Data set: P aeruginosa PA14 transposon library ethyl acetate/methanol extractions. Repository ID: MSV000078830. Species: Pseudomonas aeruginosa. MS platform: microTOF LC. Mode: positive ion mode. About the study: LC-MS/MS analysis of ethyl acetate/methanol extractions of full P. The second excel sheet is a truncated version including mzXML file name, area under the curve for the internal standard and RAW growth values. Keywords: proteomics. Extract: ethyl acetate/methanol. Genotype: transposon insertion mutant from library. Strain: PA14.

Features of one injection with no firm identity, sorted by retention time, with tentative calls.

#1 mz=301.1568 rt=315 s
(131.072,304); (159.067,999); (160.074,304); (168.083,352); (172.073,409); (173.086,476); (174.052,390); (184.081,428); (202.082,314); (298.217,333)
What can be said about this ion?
Tentative composition C20H22NaO+. Another ion of the same compound would help confirm this. Some main peaks are unassigned, so the spectrum may be mixed.

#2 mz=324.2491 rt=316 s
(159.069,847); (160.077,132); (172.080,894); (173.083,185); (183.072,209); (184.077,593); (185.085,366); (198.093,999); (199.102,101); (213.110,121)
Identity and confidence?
Probably not a sample metabolite as such: calcium adduct ion, CaC17H36N2O+. Estimated probability 0.70.

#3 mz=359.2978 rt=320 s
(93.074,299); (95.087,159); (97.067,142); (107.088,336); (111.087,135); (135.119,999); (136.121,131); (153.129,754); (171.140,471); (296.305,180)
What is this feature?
Tentative composition C24H39O2+. Some main peaks are unassigned, so the spectrum may be mixed.

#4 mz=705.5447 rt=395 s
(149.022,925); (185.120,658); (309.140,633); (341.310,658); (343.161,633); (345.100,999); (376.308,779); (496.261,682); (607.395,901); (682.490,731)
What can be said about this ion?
Tentative composition C39H78O8P+.

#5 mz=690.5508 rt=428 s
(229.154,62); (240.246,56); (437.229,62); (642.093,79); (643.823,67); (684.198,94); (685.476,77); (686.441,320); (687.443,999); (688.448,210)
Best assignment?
Tentative composition C38H77NO7P+.
